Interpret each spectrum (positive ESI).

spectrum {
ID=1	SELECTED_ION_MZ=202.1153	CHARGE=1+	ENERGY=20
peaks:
41.0380,24 = C3H5+
43.0535,14 = C3H7+
44.0486,23 = C2H6N+
46.0646,70 = C2H8N+
56.0364,7
57.0442,10 = C2H5N2+
70.0642,79 = C4H8N+
71.0480,28 = C4H7O+
71.0591,100 = C3H7N2+
113.0694,7 = C5H9N2O+ (C3H7NO2 lost)
}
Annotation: Tentatively 2-Oxo-5-(3,3-dimethylguanidine-1-yl)pentanoic acid, CN(C)C(N)=NCCCC(=O)C(=O)O (C8H15N3O3, [M+H]+). Likely class: Carboxylic acids and derivatives. Eluted at 168 s.
Ranked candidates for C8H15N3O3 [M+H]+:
2-Oxo-5-(3,3-dimethylguanidine-1-yl)pentanoic acid, CN(C)C(N)=NCCCC(=O)C(=O)O (0.66)
CN(C)NC=NCCCC(=O)C(=O)O (0.05)
something else (0.29)

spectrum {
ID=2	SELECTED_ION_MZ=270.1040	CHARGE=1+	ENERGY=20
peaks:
41.0380,27 = C3H5+
43.0163,30
44.0515,24
56.0493,37 = C3H6N+
57.0685,29 = C4H9+
70.0446,35
70.0629,100 = C4H8N+
70.0732,34
121.0382,49
166.0836,22 = C7H13NNaO2+
}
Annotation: Tentative composition C9H17N3NaO5+. This ion alone may not settle the call. Eluted at 168 s.

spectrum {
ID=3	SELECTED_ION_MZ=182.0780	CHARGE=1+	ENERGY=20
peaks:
41.0387,89 = C3H5+
42.0337,72 = C2H4N+
43.0165,97 = C2H3O+
45.0332,85 = C2H5O+
50.0156,100
53.0003,72 = C3HO+
53.0400,100 = C4H5+
67.0280,71
136.0758,72 = C8H10NO+ (CH2O2 lost)
137.0752,74
}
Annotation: [M+H]+ of C9H11NO3; a weak lead is Tyrosine, NC(Cc1ccc(O)cc1)C(=O)O or something close to it. A better scan would help confirm this. Eluted at 168 s.
Ranked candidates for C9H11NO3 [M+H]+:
Tyrosine, NC(Cc1ccc(O)cc1)C(=O)O (0.36)
something else (0.64)

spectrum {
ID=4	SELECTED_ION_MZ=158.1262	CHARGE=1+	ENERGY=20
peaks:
41.0375,70 = C3H5+
43.0225,43
46.0650,100 = C2H8N+
53.0372,45 = C4H5+
57.0438,32 = C2H5N2+
70.0639,96 = C4H8N+ (C3H8N2O lost)
71.0477,32 = C4H7O+ (C3H9N3 lost)
71.0594,42 = C3H7N2+ (C4H9NO lost)
74.0595,30 = C3H8NO+ (C4H8N2 lost)
86.0935,28
}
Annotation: Ion C7H16N3O+, likely [M+H]+ of C7H15N3O; structure open. Eluted at 169 s.

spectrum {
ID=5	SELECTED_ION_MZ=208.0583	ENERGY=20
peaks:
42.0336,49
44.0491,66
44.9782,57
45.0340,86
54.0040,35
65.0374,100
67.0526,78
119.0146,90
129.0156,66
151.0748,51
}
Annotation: Fragments with one fitting formula: 45.0340 C2H5O+, 44.0491 C2H6N+, 42.0336 C2H4N+. Eluted at 169 s.

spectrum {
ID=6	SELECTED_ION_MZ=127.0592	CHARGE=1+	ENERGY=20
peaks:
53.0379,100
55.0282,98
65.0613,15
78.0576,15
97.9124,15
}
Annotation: Tentative composition C4H7N4O+. A better scan would help confirm this. Eluted at 169 s.

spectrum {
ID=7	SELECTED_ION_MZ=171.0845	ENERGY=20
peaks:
40.9896,3
43.0288,49
53.0407,6
55.0270,24 = C2H3N2+
56.0474,15 = C3H6N+
57.0438,24 = C2H5N2+
58.0512,38
110.0326,18 = C4H4N3O+ (C2H7NO lost)
156.0629,100
157.0596,14
}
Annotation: Ion formula C6H11N4O2+; adduct and structure open. A better scan would help confirm this. Eluted at 169 s.

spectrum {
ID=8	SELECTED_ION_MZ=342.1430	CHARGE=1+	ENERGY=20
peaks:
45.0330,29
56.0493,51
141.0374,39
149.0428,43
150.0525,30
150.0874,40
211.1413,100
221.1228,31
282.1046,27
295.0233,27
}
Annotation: Fragments with one fitting formula: 56.0493 C3H6N+, 45.0330 C2H5O+. Eluted at 169 s.

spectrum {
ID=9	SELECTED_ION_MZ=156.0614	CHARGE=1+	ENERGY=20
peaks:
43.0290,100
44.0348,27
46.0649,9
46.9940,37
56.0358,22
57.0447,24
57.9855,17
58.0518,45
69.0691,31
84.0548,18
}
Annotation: Fragments with one fitting formula: 46.0649 C2H8N+. Eluted at 169 s.

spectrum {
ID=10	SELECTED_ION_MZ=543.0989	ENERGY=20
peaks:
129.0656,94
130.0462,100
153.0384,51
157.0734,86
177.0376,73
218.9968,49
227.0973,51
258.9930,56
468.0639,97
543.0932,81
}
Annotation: Losses from the precursor: C2H5NO2 to 468.0639, C12H20O10 to 218.9968. Eluted at 169 s.

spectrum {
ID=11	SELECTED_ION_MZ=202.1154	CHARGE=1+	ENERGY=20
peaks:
41.0377,12 = C3H5+
43.0532,21 = C3H7+
44.0488,32 = C2H6N+
46.0643,97 = C2H8N+
56.0366,9
57.0434,22 = C2H5N2+
70.0641,90 = C4H8N+
71.0484,42 = C4H7O+
71.0590,100 = C3H7N2+
202.1147,15
}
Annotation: Tentatively 2-Oxo-5-(3,3-dimethylguanidine-1-yl)pentanoic acid, CN(C)C(N)=NCCCC(=O)C(=O)O (C8H15N3O3, [M+H]+). Likely class: Carboxylic acids and derivatives. Eluted at 169 s.
Ranked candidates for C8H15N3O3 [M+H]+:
2-Oxo-5-(3,3-dimethylguanidine-1-yl)pentanoic acid, CN(C)C(N)=NCCCC(=O)C(=O)O (0.66)
CN(C)NC=NCCCC(=O)C(=O)O (0.05)
something else (0.29)

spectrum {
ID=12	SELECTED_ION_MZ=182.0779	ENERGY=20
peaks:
40.9363,9
41.0532,49
42.9887,9
53.0391,74 = C4H5+
70.0641,100 = C4H8N+
109.0738,96
112.0854,42
123.0432,44 = C7H7O2+ (C2H5NO lost)
136.0743,48 = C8H10NO+ (CH2O2 lost)
165.0945,38
}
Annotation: Likely Tyrosine, NC(Cc1ccc(O)cc1)C(=O)O or a close isomer (C9H11NO3, [M+H]+). A better scan would help confirm this. Eluted at 169 s.
Ranked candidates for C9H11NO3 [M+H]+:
Tyrosine, NC(Cc1ccc(O)cc1)C(=O)O (0.36)
something else (0.64)

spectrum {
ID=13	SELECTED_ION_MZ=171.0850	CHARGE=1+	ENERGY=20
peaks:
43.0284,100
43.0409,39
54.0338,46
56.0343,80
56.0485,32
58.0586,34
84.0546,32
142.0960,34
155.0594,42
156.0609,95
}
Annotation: Ion formula C6H11N4O2+; adduct and structure open. A better scan would help confirm this. Eluted at 170 s.

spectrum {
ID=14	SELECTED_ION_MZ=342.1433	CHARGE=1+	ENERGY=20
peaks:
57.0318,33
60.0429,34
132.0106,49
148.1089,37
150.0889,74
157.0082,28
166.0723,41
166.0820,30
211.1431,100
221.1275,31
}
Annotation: Fragments with one fitting formula: 60.0429 C2H6NO+, 57.0318 C3H5O+. Eluted at 170 s.

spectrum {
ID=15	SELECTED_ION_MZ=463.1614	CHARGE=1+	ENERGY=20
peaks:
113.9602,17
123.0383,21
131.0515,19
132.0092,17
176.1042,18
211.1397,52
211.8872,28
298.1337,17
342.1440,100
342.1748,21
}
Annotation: Ranked ion formulas (unconfirmed): C21H27N4O6S+, score 0.15. Eluted at 170 s.

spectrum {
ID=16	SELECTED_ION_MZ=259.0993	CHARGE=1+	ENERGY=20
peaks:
43.0172,45 = C2H3O+
44.0497,31 = C2H6N+
55.0168,69 = C3H3O+
55.0278,23 = C2H3N2+
57.0323,48 = C3H5O+
58.0642,21 = C3H8N+
75.0424,21
80.0487,24 = C5H6N+
110.0321,100
127.0593,35 = C4H7N4O+
}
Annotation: Tentatively Acadesine, NC(=O)c1ncn(C2OC(CO)C(O)C2O)c1N (C9H14N4O5, [M+H]+). A better scan would help confirm this. Eluted at 170 s.
Ranked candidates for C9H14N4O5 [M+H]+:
Acadesine, NC(=O)c1ncn(C2OC(CO)C(O)C2O)c1N (0.54)
NC(=O)c1nn(C2OC(CO)C(O)C2O)cc1N (0.04)
Nc1nc[nH]c1C(=O)NC1OC(CO)C(O)C1O (0.03)
something else (0.39)

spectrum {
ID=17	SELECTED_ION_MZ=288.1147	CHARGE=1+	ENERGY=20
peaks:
45.0332,97 = C2H5O+
70.0273,44 = C3H4NO+
70.0646,61 = C4H8N+
71.0676,41
72.0786,66 = C4H10N+
112.0387,100 = C5H6NO2+
116.0680,69
127.0481,76 = C5H7N2O2+
135.0785,45
228.0953,47 = C9H14N3O4+ (C2H4O2 lost)
}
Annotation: Ion C11H18N3O6+, likely [M+H]+ of C11H17N3O6; structure open. A better scan would help confirm this. Eluted at 170 s.
Ranked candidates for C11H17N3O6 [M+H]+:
Asp-Gly-Pro, NC(CC(=O)O)C(=O)NCC(=O)N1CCCC1C(=O)O (0.18)
NC(CC(=O)NCC(=O)N1CCCC1C(=O)O)C(=O)O (in silico) (0.11)
something else (0.71)

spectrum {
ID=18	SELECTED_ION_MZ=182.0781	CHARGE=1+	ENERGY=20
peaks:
42.0333,44 = C2H4N+
51.0221,47 = C4H3+
53.0376,100 = C4H5+
65.0375,58 = C5H5+
68.0461,56
70.0663,45 = C4H8N+
73.9691,45
91.0511,51
136.0741,83 = C8H10NO+ (CH2O2 lost)
165.0555,58 = C9H9O3+ (NH3 lost)
}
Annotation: Ion formula C9H12NO3+; adduct and structure open. A better scan would help confirm this. Eluted at 170 s.
Ranked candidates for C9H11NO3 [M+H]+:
Tyrosine, NC(Cc1ccc(O)cc1)C(=O)O (0.05)
o-Tyrosine, NC(Cc1ccccc1O)C(=O)O (0.03)
3-Hydroxyphenylalanine, NC(Cc1cccc(O)c1)C(=O)O (0.03)
something else (0.89)

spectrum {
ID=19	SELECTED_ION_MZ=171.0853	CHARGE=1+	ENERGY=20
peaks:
41.0387,19 = C3H5+
42.0374,20
43.0288,30
51.9948,19
68.0369,12
69.0702,20
70.0629,14 = C4H8N+
155.0534,12
156.0619,100
171.0850,21 = precursor
}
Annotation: Ion formula C6H11N4O2+; adduct and structure open. Likely class: Diazines. A better scan would help confirm this. Eluted at 170 s.

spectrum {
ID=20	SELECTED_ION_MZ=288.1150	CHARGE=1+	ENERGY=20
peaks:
43.0174,22 = C2H3O+
68.0475,10 = C4H6N+
70.0636,41 = C4H8N+
71.0119,11 = C3H3O2+
71.0303,10
112.0371,100 = C5H6NO2+
116.0699,17 = C5H10NO2+
117.0148,11
173.0898,22 = C7H13N2O3+
224.0979,17
}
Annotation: Ion C11H18N3O6+, likely [M+H]+ of C11H17N3O6; structure open. A better scan would help confirm this. Eluted at 170 s.
Ranked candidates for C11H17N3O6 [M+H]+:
Asp-Gly-Pro, NC(CC(=O)O)C(=O)NCC(=O)N1CCCC1C(=O)O (0.20)
NC(CC(=O)NCC(=O)N1CCCC1C(=O)O)C(=O)O (in silico) (0.12)
something else (0.68)

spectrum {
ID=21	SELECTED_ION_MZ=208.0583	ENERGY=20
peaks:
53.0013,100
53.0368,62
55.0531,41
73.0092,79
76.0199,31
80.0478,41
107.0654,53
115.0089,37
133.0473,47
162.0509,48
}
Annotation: Fragments with one fitting formula: 55.0531 C4H7+. Eluted at 170 s.

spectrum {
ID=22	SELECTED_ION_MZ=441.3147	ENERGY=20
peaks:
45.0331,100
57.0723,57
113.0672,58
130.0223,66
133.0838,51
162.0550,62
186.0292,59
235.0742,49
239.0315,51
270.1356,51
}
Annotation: Fragments with one fitting formula: 45.0331 C2H5O+. Eluted at 170 s.

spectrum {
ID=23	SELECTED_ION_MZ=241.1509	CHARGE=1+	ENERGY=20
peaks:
42.0327,10 = C2H4N+
44.0478,3 = C2H6N+
46.0635,2 = C2H8N+
56.0477,3 = C3H6N+
58.0641,28 = C3H8N+
68.0429,2
70.0665,2 = C4H8N+
84.0797,3 = C5H10N+
196.0950,5 = C10H14NO3+ (C2H7N lost)
241.1512,100 = precursor
}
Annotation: Tentative composition C12H21N2O3+. Eluted at 171 s.

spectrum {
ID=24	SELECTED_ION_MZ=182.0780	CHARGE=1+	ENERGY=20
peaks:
41.0377,62 = C3H5+
51.0228,100 = C4H3+
53.0384,81 = C4H5+
70.0653,53 = C4H8N+
77.0390,49 = C6H5+
109.0745,85
119.0456,45
123.0416,41 = C7H7O2+ (C2H5NO lost)
136.0755,84 = C8H10NO+ (CH2O2 lost)
139.0656,50
}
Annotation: Ion formula C9H12NO3+; adduct and structure open. A better scan would help confirm this. Eluted at 171 s.

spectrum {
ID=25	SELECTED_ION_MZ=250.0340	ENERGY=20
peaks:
41.0398,16 = C3H5+
43.0126,18
43.0537,19 = C3H7+
44.9785,15 = CHS+
54.0361,13
58.9938,100 = C2H3S+
91.0511,19
108.0435,15 = C6H6NO+
112.0197,26 = C5H6NS+
186.0184,61
}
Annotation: Tentative composition C8H12NO6S+. A better scan would help confirm this. Eluted at 171 s.

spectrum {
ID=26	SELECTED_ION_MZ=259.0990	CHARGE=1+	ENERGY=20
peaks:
55.0177,33 = C3H3O+
57.0340,28 = C3H5O+
73.0108,45
110.0313,100
113.0309,42
127.0578,40
156.0588,38
171.0835,48
189.0275,34
242.0755,34 = C9H12N3O5+ (NH3 lost)
}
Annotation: Tentatively Acadesine, NC(=O)c1ncn(C2OC(CO)C(O)C2O)c1N (C9H14N4O5, [M+H]+). A better scan would help confirm this. Eluted at 171 s.
Ranked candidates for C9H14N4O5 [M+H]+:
Acadesine, NC(=O)c1ncn(C2OC(CO)C(O)C2O)c1N (0.56)
NC(=O)c1nn(C2OC(CO)C(O)C2O)cc1N (0.04)
Nc1nc[nH]c1C(=O)NC1OC(CO)C(O)C1O (0.03)
something else (0.37)

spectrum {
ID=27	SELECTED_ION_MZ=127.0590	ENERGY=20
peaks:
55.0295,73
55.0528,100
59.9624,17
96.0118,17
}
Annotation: Ion formula C4H7N4O+; adduct and structure open. A better scan would help confirm this. Eluted at 171 s.

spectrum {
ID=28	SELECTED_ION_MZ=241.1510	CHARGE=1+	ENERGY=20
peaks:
42.0329,12 = C2H4N+
44.0495,3 = C2H6N+
45.0326,2
55.0532,2
58.0640,50 = C3H8N+
84.0801,2
128.1048,4 = C7H14NO+
178.0460,2
196.0930,5
241.1512,100 = precursor
}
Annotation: Tentative composition C12H21N2O3+. Eluted at 171 s.

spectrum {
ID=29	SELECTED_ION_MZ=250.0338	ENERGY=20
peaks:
42.0324,26 = C2H4N+
43.0176,32 = C2H3O+
58.9936,100 = C2H3S+
100.0212,18 = C4H6NS+
129.0106,17
158.0246,56 = C6H8NO2S+ (C2H4O4 lost)
162.0227,18 = C5H8NO3S+ (C3H4O3 lost)
169.0124,21 = C7H5O5+ (CH7NOS lost)
186.0191,29 = C7H8NO3S+ (CH2O2 + H2O lost)
203.0469,18
}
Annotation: Tentative composition C8H12NO6S+. A better scan would help confirm this. Eluted at 171 s.

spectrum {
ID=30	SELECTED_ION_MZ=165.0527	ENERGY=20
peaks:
41.0378,100 = C3H5+
43.0156,55
51.0228,87 = C4H3+
53.0374,99 = C4H5+
55.0192,76 = C3H3O+
65.0400,43 = C5H5+
99.9367,10
100.1364,10
119.0464,26
}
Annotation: Ion formula C9H9O3+; adduct and structure open. A better scan would help confirm this. Eluted at 171 s.

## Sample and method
Organism or sample type: Homo sapiens
Acquired on: Bruker TIMS tof MS
Sample metadata: material: urine; extract: untreated raw urine; sample source: Urine; chromatography: Reversed phase; Bruker Intensity Solo 1.8 C18-2 (2.1 × 100 mm 1.8 μm 90 Å); factor: Metabolite peak Area
Project: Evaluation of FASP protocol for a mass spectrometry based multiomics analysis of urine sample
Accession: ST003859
